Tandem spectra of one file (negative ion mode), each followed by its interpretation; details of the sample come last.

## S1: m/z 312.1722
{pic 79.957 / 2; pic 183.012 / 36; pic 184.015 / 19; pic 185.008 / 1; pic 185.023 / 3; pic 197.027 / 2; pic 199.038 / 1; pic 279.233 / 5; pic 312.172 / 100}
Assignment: Likely formula C17H28O3S ([M-H]-, ion C17H27O3S-). Class: Benzene and substituted derivatives. What was isolated is the M+1 isotope of that ion. (p = 0.93). It comes off at 10.9 min. CE 35.

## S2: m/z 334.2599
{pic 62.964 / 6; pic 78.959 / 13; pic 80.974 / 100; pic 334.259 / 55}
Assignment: Likely formula C18H39O3P ([M-H]-, ion C18H38O3P-). What was isolated is the M+1 isotope of that ion. (p = 0.88). It comes off at 10.9 min. CE 35.

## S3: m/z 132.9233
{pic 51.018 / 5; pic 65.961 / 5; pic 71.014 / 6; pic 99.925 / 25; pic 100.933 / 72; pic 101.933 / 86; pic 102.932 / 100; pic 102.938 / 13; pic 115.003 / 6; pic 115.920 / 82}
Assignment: Likely inorganic or metal-containing ion. (p = 0.80). It comes off at 10.9 min. CE 35.

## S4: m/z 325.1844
{pic 170.004 / 1; pic 183.012 / 37 = C8H7O3S-; pic 184.020 / 4 = C8H8O3S-•; pic 197.027 / 2 = C9H9O3S-; pic 325.184 / 100 = precursor}
Assignment: Tentatively 4-dodecan-6-ylbenzenesulfonic acid, CCCCCCC(CCCCC)c1ccc(S(=O)(=O)O)cc1 or a related isomer (C18H30O3S, [M-H]-). Class: Benzene and substituted derivatives. (p = 0.52). It comes off at 10.9 min. CE 35.
Ranked candidates for C18H30O3S [M-H]-: 4-dodecan-3-ylbenzenesulfonic acid, CCCCCCCCCC(CC)c1ccc(S(=O)(=O)O)cc1 0.30 | 4-dodecan-2-ylbenzenesulfonic acid, CCCCCCCCCCC(C)c1ccc(S(=O)(=O)O)cc1 0.09 | 4-dodecan-6-ylbenzenesulfonic acid, CCCCCCC(CCCCC)c1ccc(S(=O)(=O)O)cc1 0.03 | 4-(4,6,8-trimethylnonan-3-yl)benzenesulfonic acid, CCC(c1ccc(S(=O)(=O)O)cc1)C(C)CC(C)CC(C)C 0.03 | other 0.55

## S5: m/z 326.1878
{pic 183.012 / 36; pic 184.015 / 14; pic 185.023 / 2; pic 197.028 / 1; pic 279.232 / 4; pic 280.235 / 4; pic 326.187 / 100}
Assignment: Tentatively 4-dodecan-6-ylbenzenesulfonic acid, CCCCCCC(CCCCC)c1ccc(S(=O)(=O)O)cc1 or a related isomer (C18H30O3S, [M-H]-). Class: Benzene and substituted derivatives. What was isolated is the M+1 isotope of that ion. (p = 0.51). It comes off at 10.9 min. CE 35.

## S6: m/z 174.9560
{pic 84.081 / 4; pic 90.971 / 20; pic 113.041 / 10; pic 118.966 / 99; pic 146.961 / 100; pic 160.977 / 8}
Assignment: Probably not a sample metabolite as such: calcium adduct ion, CaC3H3O6-. (p = 0.89). It comes off at 10.9 min. CE 35.

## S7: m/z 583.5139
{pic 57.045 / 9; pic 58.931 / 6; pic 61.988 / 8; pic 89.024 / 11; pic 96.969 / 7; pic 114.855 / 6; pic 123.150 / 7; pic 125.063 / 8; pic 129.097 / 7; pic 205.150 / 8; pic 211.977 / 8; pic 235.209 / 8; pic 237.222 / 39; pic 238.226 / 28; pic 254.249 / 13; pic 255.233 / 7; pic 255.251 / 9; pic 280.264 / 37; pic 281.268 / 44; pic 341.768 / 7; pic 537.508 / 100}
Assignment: Composition C35H68NO5-; not identified further. What was isolated is the M+1 isotope of that ion. It comes off at 10.9 min. CE 35.

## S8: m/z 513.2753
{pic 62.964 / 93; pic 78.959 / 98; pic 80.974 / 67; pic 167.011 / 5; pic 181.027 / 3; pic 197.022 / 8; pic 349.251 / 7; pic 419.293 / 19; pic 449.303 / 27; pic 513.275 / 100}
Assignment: Candidate ion formulas, none certain: C23H47O8P2-, score 0.89. Under C23H47O8P2-: fragment formulas: 419.293 C22H44O5P-, 349.251 C18H38O4P-, 167.011 C4H8O5P-, 80.974 H2O3P-, 78.959 O3P-. It comes off at 10.9 min. CE 35.

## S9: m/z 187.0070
{pic 79.957 / 20; pic 80.965 / 3; pic 107.050 / 100 = C7H7O-; pic 187.007 / 17 = precursor}
Assignment: [M-H]- of C7H8O4S, probably p-Cresol sulfate, Cc1ccc(OS(=O)(=O)O)cc1. Class: Organic sulfuric acids and derivatives. (p = 0.73). It comes off at 10.9 min. CE 35.
Ranked candidates for C7H8O4S [M-H]-: p-Cresol sulfate, Cc1ccc(OS(=O)(=O)O)cc1 0.73 | o-cresol sulfate, Cc1ccccc1OS(=O)(=O)O 0.05 | other 0.22

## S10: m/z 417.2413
{pic 152.995 / 25 = C3H6O5P-; pic 281.248 / 100 = C18H33O2-; pic 417.241 / 12 = precursor}
Assignment: Tentatively CPA(18:1(9Z)/0:0), CCCCCCCCC=CCCCCCCCC(=O)OCC1COP(=O)(O)O1 or a related isomer (C21H39O6P, [M-H]-). Class: Glycerophospholipids. (p = 0.66). It comes off at 10.9 min. CE 35.
Ranked candidates for C21H39O6P [M-H]-: CPA(18:1(9Z)/0:0), CCCCCCCCC=CCCCCCCCC(=O)OCC1COP(=O)(O)O1 0.66 | other 0.34

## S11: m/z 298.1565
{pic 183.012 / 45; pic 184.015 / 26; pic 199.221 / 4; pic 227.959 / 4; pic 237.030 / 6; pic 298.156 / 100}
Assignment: Likely formula C16H26O3S ([M-H]-, ion C16H25O3S-). Class: Benzene and substituted derivatives. What was isolated is the M+1 isotope of that ion. (p = 0.93). It comes off at 10.9 min. CE 35.

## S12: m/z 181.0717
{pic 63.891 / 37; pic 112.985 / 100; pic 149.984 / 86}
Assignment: Tentative composition C6H13O6-. This scan alone may not settle the call. Much of the strong signal is not assigned to this ion. It comes off at 10.9 min. CE 35.

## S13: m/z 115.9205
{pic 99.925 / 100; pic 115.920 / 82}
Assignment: Likely inorganic or metal-containing ion. This scan alone may not settle the call. (p = 0.78). It comes off at 10.9 min. CE 35.

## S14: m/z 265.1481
{pic 96.960 / 100 = HO4S-; pic 265.148 / 47 = precursor}
Assignment: Likely Dodecyl sulfate, CCCCCCCCCCCCOS(=O)(=O)O or a close isomer (C12H26O4S, [M-H]-). Class: Organic sulfuric acids and derivatives. (p = 0.71). It comes off at 10.9 min. CE 35.
Ranked candidates for C12H26O4S [M-H]-: Dodecyl sulfate, CCCCCCCCCCCCOS(=O)(=O)O 0.71 | other 0.29

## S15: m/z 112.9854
{pic 68.995 / 100 = CF3-}
Assignment: Tentative composition C2F3O2-. (p = 0.54). It comes off at 10.9 min. CE 35.
Ranked candidates for C2HF3O2 [M-H]-: Trifluoroacetic acid, O=C(O)C(F)(F)F 0.49 | other 0.51

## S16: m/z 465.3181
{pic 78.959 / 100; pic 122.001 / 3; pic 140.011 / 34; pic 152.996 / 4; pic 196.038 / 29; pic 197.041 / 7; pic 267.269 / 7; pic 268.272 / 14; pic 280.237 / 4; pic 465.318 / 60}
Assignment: Tentatively the lipid LPE O-18:1 (C23H48NO6P, [M-H]-). What was isolated is the M+1 isotope of that ion. (p = 0.58). It comes off at 10.9 min. CE 35.

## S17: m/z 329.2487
{pic 55.018 / 16 = C3H3O-; pic 59.014 / 59 = C2H3O2-; pic 189.216 / 14; pic 189.884 / 15; pic 283.264 / 20; pic 285.259 / 26 = C21H33-; pic 329.248 / 100 = precursor}
Assignment: Probably FA 22:5, C22H34O2, as [M-H]-. (p = 0.74). It comes off at 10.9 min. CE 35.

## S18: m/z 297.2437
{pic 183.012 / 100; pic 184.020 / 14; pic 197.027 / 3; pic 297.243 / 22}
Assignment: Likely formula C18H34O3 ([M-H]-, ion C18H33O3-). The spectrum may be mixed. It comes off at 10.9 min. CE 35.

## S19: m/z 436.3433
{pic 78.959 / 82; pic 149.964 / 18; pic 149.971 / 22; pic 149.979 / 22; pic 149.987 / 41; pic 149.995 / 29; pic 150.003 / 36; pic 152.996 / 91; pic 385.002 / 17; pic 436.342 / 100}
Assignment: Composition C26H46NO4-; not identified further. This scan alone may not settle the call. Much of the strong signal is not assigned to this ion. It comes off at 10.9 min. CE 35.

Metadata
Source: Homo sapiens
Acquired on: Thermo Fusion Tribrid Orbitrap
Preparation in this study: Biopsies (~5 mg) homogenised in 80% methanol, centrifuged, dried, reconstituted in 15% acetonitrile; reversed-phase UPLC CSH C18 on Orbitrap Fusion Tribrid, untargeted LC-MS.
Treatment: before FMT-AID
Clinical group: ulcerative colitis
Material: colon biopsy
Run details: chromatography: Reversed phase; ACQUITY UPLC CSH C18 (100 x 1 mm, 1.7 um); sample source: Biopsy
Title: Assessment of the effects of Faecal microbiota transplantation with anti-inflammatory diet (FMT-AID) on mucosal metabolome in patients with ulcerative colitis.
